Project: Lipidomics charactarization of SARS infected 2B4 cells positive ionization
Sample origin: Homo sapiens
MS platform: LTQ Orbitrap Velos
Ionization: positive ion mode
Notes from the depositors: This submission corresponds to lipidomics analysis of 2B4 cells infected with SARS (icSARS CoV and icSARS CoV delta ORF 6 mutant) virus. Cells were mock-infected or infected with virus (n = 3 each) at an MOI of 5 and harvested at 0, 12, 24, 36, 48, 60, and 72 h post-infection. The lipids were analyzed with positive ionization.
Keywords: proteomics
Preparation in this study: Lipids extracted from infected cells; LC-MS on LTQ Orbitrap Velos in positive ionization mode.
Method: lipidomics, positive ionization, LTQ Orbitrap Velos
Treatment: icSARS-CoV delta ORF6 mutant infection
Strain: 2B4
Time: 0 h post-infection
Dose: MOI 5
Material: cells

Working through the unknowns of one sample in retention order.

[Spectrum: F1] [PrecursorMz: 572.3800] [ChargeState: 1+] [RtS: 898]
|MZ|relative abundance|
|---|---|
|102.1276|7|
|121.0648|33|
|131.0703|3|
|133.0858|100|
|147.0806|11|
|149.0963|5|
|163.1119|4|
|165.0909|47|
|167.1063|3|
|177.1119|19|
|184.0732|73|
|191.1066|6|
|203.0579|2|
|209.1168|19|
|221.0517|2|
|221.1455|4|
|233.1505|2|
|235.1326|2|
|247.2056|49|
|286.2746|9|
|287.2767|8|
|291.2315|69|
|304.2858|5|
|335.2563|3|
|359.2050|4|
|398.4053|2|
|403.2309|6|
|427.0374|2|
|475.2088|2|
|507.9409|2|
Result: By mass alone: 133.0858 C6H13O3+, 121.0648 C8H9O+, 102.1276 C6H16N+.

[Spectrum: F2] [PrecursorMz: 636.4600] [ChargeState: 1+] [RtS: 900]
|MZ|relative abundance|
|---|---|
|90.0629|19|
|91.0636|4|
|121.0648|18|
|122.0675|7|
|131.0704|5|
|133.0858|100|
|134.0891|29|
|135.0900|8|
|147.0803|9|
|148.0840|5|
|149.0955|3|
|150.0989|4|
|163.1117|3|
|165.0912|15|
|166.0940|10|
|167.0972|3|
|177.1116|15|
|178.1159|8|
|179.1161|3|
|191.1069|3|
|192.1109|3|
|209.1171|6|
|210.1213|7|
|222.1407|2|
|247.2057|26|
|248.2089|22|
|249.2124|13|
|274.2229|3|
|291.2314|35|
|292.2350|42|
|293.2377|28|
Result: By mass alone: 133.0858 C6H13O3+, 121.0648 C8H9O+.

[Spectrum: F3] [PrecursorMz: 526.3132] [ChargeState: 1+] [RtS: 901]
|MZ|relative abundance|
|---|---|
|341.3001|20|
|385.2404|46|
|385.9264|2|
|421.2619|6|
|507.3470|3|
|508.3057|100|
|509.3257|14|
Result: Composition C24H49NO9P+; not identified further. This scan alone may not settle the call.

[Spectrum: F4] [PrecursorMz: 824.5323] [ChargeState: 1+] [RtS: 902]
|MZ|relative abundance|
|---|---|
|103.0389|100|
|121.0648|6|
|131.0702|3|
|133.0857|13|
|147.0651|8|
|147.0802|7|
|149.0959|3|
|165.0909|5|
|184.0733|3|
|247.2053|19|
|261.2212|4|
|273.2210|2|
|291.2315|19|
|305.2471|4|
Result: Tentatively CCCCCCCCCc1ccc(OCCOCCOCCOCCOCCOCCOCCOCCOCCOCCOCCOCCOCC(=O)O)cc1 (C41H74O15, [M+NH4]+).
Assigned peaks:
  103.0389 = C4H7O3+
  121.0648 = C8H9O+
  133.0857 = C6H13O3+
  147.0651 = C6H11O4+
  147.0802 = C10H11O+
  165.0909 = C10H13O2+
  247.2053 = C17H27O+
  291.2315 = C19H31O2+
Ranked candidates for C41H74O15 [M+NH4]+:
  CCCCCCCCCc1ccc(OCCOCCOCCOCCOCCOCCOCCOCCOCCOCCOCCOCCOCC(=O)O)cc1, p=67%
  CCC(C)CCC(CC)c1ccc(OCCOCCOCCOCCOCCOCCOCCOCCOCCOCCOCCOCCOCC(=O)O)cc1, p=7%
  something else, p=26%

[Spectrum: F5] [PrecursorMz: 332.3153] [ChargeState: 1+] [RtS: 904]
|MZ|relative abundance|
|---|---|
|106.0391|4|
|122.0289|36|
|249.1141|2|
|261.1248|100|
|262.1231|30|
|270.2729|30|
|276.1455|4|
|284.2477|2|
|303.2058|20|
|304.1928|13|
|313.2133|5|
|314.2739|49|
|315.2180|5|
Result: Composition C19H42NO3+; not identified further. This scan alone may not settle the call. Some main peaks are unassigned, so the spectrum may be mixed.

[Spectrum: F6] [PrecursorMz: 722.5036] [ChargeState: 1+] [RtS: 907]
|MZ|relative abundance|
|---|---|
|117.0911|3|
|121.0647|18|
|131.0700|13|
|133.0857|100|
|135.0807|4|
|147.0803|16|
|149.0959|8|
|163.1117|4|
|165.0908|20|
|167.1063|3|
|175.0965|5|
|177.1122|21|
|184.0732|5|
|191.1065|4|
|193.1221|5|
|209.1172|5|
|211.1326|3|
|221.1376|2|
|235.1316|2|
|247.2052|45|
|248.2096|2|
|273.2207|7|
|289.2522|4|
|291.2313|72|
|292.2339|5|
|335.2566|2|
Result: Tentatively CCCCCCCCCc1ccc(OCCOCCOCCOCCOCCOCCOCCOCCOCCOCCOCCO)cc1 or a related isomer (C37H68O12, [M+NH4]+).
Assigned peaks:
  121.0647 = C8H9O+
  131.0700 = C6H11O3+
  133.0857 = C6H13O3+
  147.0803 = C10H11O+
  149.0959 = C10H13O+
  163.1117 = C11H15O+
  165.0908 = C10H13O2+
  175.0965 = C8H15O4+
  177.1122 = C8H17O4+
  191.1065 = C12H15O2+
  193.1221 = C12H17O2+
  209.1172 = C12H17O3+
  247.2052 = C17H27O+
  273.2207 = C19H29O+
  289.2522 = C20H33O+
  291.2313 = C19H31O2+
Ranked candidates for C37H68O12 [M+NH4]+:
  CCCCCCCCCc1ccc(OCCOCCOCCOCCOCCOCCOCCOCCOCCOCCOCCO)cc1, p=39%
  CCCCCCC(C)(C)c1ccc(OCCOCCOCCOCCOCCOCCOCCOCCOCCOCCOCCO)cc1, p=5%
  CCC(C)CCC(CC)c1ccc(OCCOCCOCCOCCOCCOCCOCCOCCOCCOCCOCCO)cc1, p=5%
  CCCCCC(C)(CC)c1ccc(OCCOCCOCCOCCOCCOCCOCCOCCOCCOCCOCCO)cc1, p=4%
  something else, p=47%

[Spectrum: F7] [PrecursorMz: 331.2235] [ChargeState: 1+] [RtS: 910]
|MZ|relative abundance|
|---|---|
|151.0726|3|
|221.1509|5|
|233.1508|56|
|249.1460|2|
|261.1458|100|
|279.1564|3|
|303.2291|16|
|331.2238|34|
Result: Tentative formulas, best first: C19H32NaO3+ (score 0.44, explains 94%). Losses from the precursor: CO to 303.2291.

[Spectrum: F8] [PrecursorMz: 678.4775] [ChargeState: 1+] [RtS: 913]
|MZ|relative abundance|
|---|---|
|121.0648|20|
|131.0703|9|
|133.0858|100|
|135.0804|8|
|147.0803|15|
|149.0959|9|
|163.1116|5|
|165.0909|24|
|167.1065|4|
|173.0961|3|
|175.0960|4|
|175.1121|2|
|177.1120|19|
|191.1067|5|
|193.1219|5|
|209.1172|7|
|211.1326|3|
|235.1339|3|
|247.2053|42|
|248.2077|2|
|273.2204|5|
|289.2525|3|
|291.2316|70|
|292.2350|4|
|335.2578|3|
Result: Tentatively CCCCCCCCCc1ccc(OCCOCCOCCOCCOCCOCCOCCOCCOCCOCCO)cc1 or a related isomer (C35H64O11, [M+NH4]+). Likely class: Phenol ethers.
Assigned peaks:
  121.0648 = C8H9O+
  131.0703 = C6H11O3+
  133.0858 = C6H13O3+
  135.0804 = C9H11O+
  147.0803 = C10H11O+
  149.0959 = C10H13O+
  163.1116 = C11H15O+
  165.0909 = C10H13O2+
  167.1065 = C10H15O2+
  177.1120 = C8H17O4+
  191.1067 = C12H15O2+
  193.1219 = C12H17O2+
  209.1172 = C12H17O3+
  247.2053 = C17H27O+
  273.2204 = C19H29O+
  291.2316 = C19H31O2+
Ranked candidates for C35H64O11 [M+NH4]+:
  CCCCCCCCCc1ccc(OCCOCCOCCOCCOCCOCCOCCOCCOCCOCCO)cc1, p=34%
  CC(C)CC(C)CC(C)c1ccc(OCCOCCOCCOCCOCCOCCOCCOCCOCCOCCO)cc1, p=6%
  CCC(C)CCC(CC)c1ccc(OCCOCCOCCOCCOCCOCCOCCOCCOCCOCCO)cc1, p=6%
  CCCCCCC(C)(C)c1ccc(OCCOCCOCCOCCOCCOCCOCCOCCOCCOCCO)cc1, p=4%
  CC(C)CCCCCCc1ccc(OCCOCCOCCOCCOCCOCCOCCOCCOCCOCCO)cc1, p=3%
  something else, p=47%

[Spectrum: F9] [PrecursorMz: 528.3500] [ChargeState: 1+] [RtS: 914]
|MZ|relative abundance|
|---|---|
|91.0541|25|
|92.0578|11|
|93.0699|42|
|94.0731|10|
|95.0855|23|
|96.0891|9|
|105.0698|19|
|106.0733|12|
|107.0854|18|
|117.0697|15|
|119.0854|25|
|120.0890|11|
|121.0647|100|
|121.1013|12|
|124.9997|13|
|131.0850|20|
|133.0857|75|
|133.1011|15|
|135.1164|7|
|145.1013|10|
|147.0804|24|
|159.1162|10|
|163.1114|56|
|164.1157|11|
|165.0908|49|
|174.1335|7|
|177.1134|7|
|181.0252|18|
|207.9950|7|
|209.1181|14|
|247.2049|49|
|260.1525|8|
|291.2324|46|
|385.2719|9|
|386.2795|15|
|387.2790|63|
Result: Tentative formulas, best first: C32H50NO3S+ (score 0.19, explains 96%). By mass alone: 159.1162 C12H15+, 145.1013 C11H13+, 135.1164 C10H15+, 133.1011 C10H13+, 131.0850 C10H11+, 121.1013 C9H13+, 121.0647 C8H9O+, 119.0854 C9H11+, 117.0697 C9H9+, 107.0854 C8H11+, 105.0698 C8H9+, 95.0855 C7H11+, 93.0699 C7H9+, 91.0541 C7H7+.

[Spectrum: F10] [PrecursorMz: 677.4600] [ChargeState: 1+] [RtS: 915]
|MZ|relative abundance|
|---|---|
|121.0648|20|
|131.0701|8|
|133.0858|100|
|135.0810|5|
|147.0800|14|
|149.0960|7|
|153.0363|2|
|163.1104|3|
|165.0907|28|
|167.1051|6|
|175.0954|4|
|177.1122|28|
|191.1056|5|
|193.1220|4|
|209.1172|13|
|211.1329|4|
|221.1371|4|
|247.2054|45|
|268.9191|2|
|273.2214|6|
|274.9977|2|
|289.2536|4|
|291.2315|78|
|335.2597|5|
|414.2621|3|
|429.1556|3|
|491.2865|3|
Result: Tentative formulas, best first: C39H65O9+ (score 0.73, explains 91%). Top candidate: [M+H]+ of C39H64O9. Under C39H65O9+: fragments: 291.2315 C19H31O2+, 273.2214 C19H29O+, 247.2054 C17H27O+, 211.1329 C12H19O3+, 209.1172 C12H17O3+, 193.1220 C12H17O2+, 191.1056 C12H15O2+, 175.0954 C8H15O4+, 165.0907 C10H13O2+, 149.0960 C10H13O+, 147.0800 C10H11O+, 135.0810 C9H11O+, 131.0701 C6H11O3+, 121.0648 C8H9O+.

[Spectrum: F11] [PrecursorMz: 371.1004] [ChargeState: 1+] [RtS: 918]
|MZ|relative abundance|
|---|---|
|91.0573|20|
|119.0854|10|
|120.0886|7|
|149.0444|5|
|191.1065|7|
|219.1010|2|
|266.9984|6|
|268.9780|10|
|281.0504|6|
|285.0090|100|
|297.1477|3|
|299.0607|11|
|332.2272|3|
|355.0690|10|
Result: Reads as siloxane background ion. This scan alone may not settle the call.

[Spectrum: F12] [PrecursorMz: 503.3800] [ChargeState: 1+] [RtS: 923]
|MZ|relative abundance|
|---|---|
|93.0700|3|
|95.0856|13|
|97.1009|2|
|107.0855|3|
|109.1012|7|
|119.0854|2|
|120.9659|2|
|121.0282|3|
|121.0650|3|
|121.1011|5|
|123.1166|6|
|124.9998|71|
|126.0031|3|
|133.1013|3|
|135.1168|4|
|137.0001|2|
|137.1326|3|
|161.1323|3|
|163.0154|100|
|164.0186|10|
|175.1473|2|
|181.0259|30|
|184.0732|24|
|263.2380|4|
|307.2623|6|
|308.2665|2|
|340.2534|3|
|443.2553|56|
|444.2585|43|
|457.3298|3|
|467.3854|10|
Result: By mass alone: 123.1166 C9H15+, 121.1011 C9H13+, 109.1012 C8H13+, 95.0856 C7H11+.

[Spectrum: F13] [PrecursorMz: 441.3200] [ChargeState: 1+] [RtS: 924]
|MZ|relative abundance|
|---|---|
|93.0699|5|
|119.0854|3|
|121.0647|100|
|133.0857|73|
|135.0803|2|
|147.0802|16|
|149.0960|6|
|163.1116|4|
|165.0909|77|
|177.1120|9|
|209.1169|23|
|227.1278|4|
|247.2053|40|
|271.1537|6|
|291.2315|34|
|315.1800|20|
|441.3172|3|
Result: Tentatively CCCCCCCCCc1ccc(OCCOCCOCCOCCOCCO)cc1 or a related isomer (C25H44O6, [M+H]+). Likely class: Benzene and substituted derivatives.
Assigned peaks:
  93.0699 = C7H9+
  121.0647 = C8H9O+
  147.0802 = C10H11O+
  149.0960 = C10H13O+
  165.0909 = C10H13O2+
  209.1169 = C12H17O3+
  227.1278 = C12H19O4+
  247.2053 = C17H27O+ (C8H18O5 lost)
  271.1537 = C14H23O5+ (C11H22O lost)
  291.2315 = C19H31O2+ (C6H14O4 lost)
  315.1800 = C16H27O6+ (C9H18 lost)
  441.3172 = C25H45O6+ precursor
Ranked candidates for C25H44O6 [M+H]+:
  CCCCCCC(C)(C)c1ccc(OCCOCCOCCOCCOCCO)cc1, p=23%
  CCCCCCCCCc1ccc(OCCOCCOCCOCCOCCO)cc1, p=22%
  something else, p=55%

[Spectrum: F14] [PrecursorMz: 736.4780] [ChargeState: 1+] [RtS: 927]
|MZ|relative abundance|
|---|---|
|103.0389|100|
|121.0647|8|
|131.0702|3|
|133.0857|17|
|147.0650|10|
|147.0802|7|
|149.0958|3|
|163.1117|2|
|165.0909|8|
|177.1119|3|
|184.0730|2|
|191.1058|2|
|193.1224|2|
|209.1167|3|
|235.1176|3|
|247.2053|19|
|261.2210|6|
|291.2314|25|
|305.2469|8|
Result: Tentative formulas, best first: C44H66NO8+ (score 0.31, explains 100%). By mass alone: 121.0647 C8H9O+, 103.0389 C4H7O3+.

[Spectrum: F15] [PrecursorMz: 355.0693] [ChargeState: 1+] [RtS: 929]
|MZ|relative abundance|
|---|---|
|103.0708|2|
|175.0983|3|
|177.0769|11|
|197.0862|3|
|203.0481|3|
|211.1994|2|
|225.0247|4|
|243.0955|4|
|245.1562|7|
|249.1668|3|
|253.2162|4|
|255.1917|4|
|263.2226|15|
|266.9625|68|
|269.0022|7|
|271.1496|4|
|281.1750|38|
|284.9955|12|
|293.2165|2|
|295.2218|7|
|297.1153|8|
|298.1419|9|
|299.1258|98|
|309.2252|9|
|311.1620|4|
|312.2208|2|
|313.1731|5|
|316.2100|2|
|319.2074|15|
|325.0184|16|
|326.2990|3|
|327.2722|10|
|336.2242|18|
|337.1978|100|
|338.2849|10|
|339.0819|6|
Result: Reads as siloxane background ion. This scan alone may not settle the call.

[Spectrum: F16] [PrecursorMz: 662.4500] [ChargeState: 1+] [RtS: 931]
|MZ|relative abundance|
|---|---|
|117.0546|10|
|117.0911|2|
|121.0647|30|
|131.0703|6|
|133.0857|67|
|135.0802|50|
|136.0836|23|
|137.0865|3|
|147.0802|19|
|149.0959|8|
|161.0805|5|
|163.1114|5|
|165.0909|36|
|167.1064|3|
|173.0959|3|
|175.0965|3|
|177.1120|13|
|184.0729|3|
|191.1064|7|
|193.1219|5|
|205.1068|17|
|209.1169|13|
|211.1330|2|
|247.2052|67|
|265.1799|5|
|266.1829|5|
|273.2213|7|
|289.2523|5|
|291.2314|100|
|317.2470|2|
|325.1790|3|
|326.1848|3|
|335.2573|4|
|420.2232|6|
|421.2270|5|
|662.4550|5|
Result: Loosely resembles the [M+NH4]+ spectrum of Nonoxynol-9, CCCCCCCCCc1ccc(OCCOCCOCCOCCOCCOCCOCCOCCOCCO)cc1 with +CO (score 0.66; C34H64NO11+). By mass alone: 149.0959 C10H13O+, 133.0857 C6H13O3+, 131.0703 C6H11O3+, 121.0647 C8H9O+, 117.0546 C5H9O3+.
